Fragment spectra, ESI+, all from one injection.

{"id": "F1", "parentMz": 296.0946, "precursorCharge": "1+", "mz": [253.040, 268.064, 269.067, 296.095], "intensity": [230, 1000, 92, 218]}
Neutral losses: C2H4 to 268.064. Tentative formulas, best first: C14H18NO4S+ (score 0.35, explains 76%). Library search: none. Elutes at 1170 s.

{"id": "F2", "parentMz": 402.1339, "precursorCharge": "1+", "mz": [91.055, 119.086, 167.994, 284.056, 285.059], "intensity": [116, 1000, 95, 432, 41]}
Best ion formula, uncertain: C19H25NNaO5S+. This ion alone may not settle the call. Estimated probability 0.51. Elutes at 1170 s.
Peak formulas, by exact mass: 91.055 C7H7+; 119.086 C9H11+

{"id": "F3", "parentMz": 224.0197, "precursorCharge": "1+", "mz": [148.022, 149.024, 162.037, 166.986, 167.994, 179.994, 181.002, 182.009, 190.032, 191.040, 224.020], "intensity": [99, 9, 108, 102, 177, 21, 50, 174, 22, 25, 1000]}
[M+H]+ of C10H9NOS2, probably 1-(1,3-benzothiazol-2-ylsulfanyl)propan-2-one, CC(=O)CSc1nc2ccccc2s1. Likely class: Benzothiazoles. Estimated probability 0.76. Elutes at 1170 s.
Chance of each structure for C10H9NOS2 [M+H]+: 1-(1,3-benzothiazol-2-ylsulfanyl)propan-2-one, CC(=O)CSc1nc2ccccc2s1 (0.76); none of these (0.24)
Peak formulas, by exact mass: 148.022 C8H6NS+ loss of C2H4OS; 162.037 C9H8NS+ loss of CH2OS; 167.994 C7H6NS2+ (piece *Sc1nc2ccccc2s1); 179.994 C8H6NS2+ loss of C2H4O; 182.009 C8H8NS2+ loss of C2H2O; 190.032 C10H8NOS+ loss of H2S; 224.020 precursor

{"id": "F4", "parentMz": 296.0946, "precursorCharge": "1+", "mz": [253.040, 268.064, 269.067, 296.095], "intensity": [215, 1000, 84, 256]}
Neutral losses: C2H4 to 268.064. Tentative formulas, best first: C17H15ClN3+ (score 0.53, explains 76%); C14H18NO4S+ (score 0.29, explains 76%). Top candidate: [M+H]+ of C17H14ClN3. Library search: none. Elutes at 1171 s.

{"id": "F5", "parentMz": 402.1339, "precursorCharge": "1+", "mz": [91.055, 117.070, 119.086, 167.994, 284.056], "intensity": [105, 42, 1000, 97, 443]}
Tentative formulas, best first: C24H20NO5+ (score 0.52, explains 94%). Top candidate: [M+H]+ of C24H19NO5. Assuming C24H20NO5+: fragments: 284.056 C15H10NO5+, 119.086 C9H11+, 117.070 C9H9+, 91.055 C7H7+. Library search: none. Elutes at 1171 s.

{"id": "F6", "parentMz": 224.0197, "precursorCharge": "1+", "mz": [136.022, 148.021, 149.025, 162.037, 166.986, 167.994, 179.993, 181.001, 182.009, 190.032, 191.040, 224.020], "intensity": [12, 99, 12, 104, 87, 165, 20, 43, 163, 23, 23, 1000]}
[M+H]+ of C10H9NOS2, probably 1-(1,3-benzothiazol-2-ylsulfanyl)propan-2-one, CC(=O)CSc1nc2ccccc2s1. Likely class: Benzothiazoles. Estimated probability 0.76. Elutes at 1171 s.
Chance of each structure for C10H9NOS2 [M+H]+: 1-(1,3-benzothiazol-2-ylsulfanyl)propan-2-one, CC(=O)CSc1nc2ccccc2s1 (0.76); none of these (0.24)
Peak formulas, by exact mass: 136.022 C7H6NS+ (piece *c1nc2ccccc2s1); 148.021 C8H6NS+ loss of C2H4OS; 162.037 C9H8NS+ loss of CH2OS; 167.994 C7H6NS2+ (piece *Sc1nc2ccccc2s1); 179.993 C8H6NS2+ loss of C2H4O; 182.009 C8H8NS2+ loss of C2H2O; 190.032 C10H8NOS+ loss of H2S; 224.020 precursor

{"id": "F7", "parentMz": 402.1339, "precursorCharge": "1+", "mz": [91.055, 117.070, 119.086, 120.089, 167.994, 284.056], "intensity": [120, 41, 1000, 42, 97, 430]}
Tentative formulas, best first: C24H20NO5+ (score 0.53, explains 94%). Assuming C24H20NO5+: fragment formulas: 284.056 C15H10NO5+, 119.086 C9H11+, 117.070 C9H9+, 91.055 C7H7+. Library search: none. Elutes at 1172 s.

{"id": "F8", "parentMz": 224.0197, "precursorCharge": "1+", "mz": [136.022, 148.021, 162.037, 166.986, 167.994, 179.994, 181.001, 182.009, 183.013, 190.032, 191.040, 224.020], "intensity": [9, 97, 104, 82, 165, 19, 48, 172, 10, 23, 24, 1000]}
[M+H]+ of C10H9NOS2, probably 1-(1,3-benzothiazol-2-ylsulfanyl)propan-2-one, CC(=O)CSc1nc2ccccc2s1. Likely class: Benzothiazoles. Estimated probability 0.76. Elutes at 1172 s.
Chance of each structure for C10H9NOS2 [M+H]+: 1-(1,3-benzothiazol-2-ylsulfanyl)propan-2-one, CC(=O)CSc1nc2ccccc2s1 (0.76); none of these (0.24)
Peak formulas, by exact mass: 136.022 C7H6NS+ (piece *c1nc2ccccc2s1); 148.021 C8H6NS+ loss of C2H4OS; 162.037 C9H8NS+ loss of CH2OS; 167.994 C7H6NS2+ (piece *Sc1nc2ccccc2s1); 179.994 C8H6NS2+ loss of C2H4O; 182.009 C8H8NS2+ loss of C2H2O; 190.032 C10H8NOS+ loss of H2S; 224.020 precursor

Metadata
Source given for the study: environmental samples
Run details: method: carbonyl derivatization
Project: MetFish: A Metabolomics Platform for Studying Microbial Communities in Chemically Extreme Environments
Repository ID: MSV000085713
